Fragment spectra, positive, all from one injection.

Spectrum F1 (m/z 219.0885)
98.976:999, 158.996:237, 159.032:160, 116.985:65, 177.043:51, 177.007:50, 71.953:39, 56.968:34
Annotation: Reads as metal adduct ion. (p = 0.71). Observed at 0.1 min.

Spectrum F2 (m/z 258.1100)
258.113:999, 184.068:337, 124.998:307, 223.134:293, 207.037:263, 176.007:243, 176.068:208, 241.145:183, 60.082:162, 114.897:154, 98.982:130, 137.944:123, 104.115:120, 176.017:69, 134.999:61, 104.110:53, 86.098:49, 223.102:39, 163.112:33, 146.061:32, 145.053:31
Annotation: The ion is C8H21NO6P+. This scan alone may not settle the call. Much of the strong signal is not assigned to this ion. Observed at 0.4 min.

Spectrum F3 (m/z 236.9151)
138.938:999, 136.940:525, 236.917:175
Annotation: Best ion formula, uncertain: C3H4NaO5P2S+. (p = 0.67). Observed at 0.4 min.

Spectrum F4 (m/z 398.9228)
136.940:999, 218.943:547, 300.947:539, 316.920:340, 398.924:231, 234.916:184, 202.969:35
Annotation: Reads as inorganic or metal-containing ion. (p = 0.80). Observed at 0.4 min.

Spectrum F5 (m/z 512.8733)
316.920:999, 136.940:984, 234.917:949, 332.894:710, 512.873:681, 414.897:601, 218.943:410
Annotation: Reads as inorganic or metal-containing ion. (p = 0.80). Observed at 0.4 min.

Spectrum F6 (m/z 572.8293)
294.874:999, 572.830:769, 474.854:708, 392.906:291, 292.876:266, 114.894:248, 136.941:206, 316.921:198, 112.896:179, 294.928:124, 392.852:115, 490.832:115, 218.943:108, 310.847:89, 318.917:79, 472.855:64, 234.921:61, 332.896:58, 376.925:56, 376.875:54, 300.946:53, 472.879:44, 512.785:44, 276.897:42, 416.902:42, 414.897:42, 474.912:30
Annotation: Reads as inorganic or metal-containing ion. (p = 0.80). Observed at 0.4 min.

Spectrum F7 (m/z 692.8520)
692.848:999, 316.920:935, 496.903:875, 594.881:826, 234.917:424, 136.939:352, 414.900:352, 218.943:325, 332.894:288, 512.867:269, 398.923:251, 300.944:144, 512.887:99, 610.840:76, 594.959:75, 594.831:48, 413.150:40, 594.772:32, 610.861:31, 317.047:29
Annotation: Reads as inorganic or metal-containing ion. (p = 0.80). Observed at 0.4 min.

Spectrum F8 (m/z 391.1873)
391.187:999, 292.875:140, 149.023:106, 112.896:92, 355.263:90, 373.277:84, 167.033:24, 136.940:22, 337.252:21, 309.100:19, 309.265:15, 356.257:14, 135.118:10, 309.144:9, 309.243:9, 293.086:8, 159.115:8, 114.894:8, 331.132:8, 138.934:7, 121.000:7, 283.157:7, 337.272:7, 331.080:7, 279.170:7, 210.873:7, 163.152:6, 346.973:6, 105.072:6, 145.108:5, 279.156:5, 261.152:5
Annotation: Best ion formula, uncertain: C20H32KO5+. Another ion of the same compound would help confirm this. Observed at 0.5 min.

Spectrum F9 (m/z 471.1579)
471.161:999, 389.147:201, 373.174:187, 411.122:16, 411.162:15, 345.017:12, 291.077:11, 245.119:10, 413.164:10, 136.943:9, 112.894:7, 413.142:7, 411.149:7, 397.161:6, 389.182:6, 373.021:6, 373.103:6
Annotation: Ranked ion formulas (unconfirmed): C24H27N2O6S+, score 0.10. Observed at 0.5 min.

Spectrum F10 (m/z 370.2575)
370.256:999 C20H36NO5+ (precursor), 317.205:523, 335.226:519, 299.200:463 C20H27O2+ (loss of H9NO3), 149.098:353 C10H13O+, 167.080:300, 271.210:292, 119.085:288 C9H11+, 117.071:256 C9H9+, 281.193:242 C20H25O+ (loss of H11NO4), 147.080:227 C10H11O+, 131.086:210 C10H11+, 139.073:210, 151.113:201 C10H15O+, 161.096:200 C11H13O+, 181.085:192, 353.231:176 C20H33O5+ (loss of NH3), 149.056:173, 229.118:157, 145.101:153 C11H13+, 263.189:152, 91.057:148, 183.120:143, 95.086:139 C7H11+, 195.105:138, 177.091:135 C11H13O2+, 187.101:135, 207.101:135, 153.129:134 C10H17O+, 253.200:133, 93.072:131, 197.154:123 C12H21O2+, 129.071:119 C10H9+, 157.123:117 C9H17O2+, 157.101:111 C12H13+, 79.057:110
Annotation: The ion is C20H36NO5+. (p = 1.00). Observed at 0.5 min.

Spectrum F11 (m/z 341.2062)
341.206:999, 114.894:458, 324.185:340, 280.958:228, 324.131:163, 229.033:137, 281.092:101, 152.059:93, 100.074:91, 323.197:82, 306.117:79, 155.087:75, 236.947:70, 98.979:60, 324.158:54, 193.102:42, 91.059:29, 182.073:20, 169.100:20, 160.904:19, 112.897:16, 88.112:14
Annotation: Losses from the precursor: H2O to 323.197. Small ions: 155.087 C12H11+. Observed at 0.5 min.

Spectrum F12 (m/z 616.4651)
616.461:999 C30H66NO11+ (precursor), 599.435:213 C30H63O11+ (loss of NH3), 175.131:54, 117.091:41 C6H13O2+, 233.174:35 C12H25O4+, 59.052:25, 291.216:23 C15H31O5+, 415.244:22, 202.214:13, 349.259:13, 119.086:12 C9H11+, 557.165:11, 57.033:11 C3H5O+, 283.170:10 C19H23O2+, 415.214:10, 407.303:8, 580.273:8, 231.180:8, 598.289:7, 581.419:7
Annotation: Likely PPG (10), CC(O)COC(C)COC(C)COC(C)COC(C)COC(C)COC(C)COC(C)COC(C)COC(C)CO (C30H62O11, [M+NH4]+). Class: Organooxygen compounds. (p = 0.73). Observed at 0.7 min.
Chance of each structure for C30H62O11 [M+NH4]+: PPG (10), CC(O)COC(C)COC(C)COC(C)COC(C)COC(C)COC(C)COC(C)COC(C)COC(C)CO (73%); CC(O)COC(C)COC(C)COC(C)COC(C)COCC(C)OCC(C)OCC(C)OCC(C)OCC(C)O (7%); other (20%)

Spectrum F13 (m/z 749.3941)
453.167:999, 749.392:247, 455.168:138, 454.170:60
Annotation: Ranked ion formulas (unconfirmed): C40H58N2NaO10+, score 0.13. Observed at 0.7 min.

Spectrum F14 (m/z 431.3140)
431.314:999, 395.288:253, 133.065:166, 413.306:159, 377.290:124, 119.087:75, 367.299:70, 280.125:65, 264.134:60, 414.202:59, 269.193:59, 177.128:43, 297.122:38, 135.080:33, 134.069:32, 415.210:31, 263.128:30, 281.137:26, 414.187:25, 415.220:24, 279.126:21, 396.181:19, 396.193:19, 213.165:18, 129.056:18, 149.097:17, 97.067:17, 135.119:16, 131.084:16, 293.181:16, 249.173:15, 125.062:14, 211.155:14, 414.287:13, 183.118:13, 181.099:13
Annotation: The ion is C27H43O4+. Observed at 0.8 min.

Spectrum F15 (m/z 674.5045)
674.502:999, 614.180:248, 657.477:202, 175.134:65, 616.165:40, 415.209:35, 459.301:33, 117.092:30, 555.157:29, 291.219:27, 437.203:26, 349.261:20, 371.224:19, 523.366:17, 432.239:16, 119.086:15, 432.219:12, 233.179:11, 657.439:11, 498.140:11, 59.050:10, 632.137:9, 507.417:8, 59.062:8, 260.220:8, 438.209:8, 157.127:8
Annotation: Best ion formula, uncertain: C33H72NO12+. Observed at 0.8 min.

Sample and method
Organism: Rattus norvegicus
Treatment: caloric restriction 40%
Method: reversed phase LC-QTOF
Feeding state: Fast
Time: 52 weeks of diet
Genotype: low capacity runner
Material: plasma
Study: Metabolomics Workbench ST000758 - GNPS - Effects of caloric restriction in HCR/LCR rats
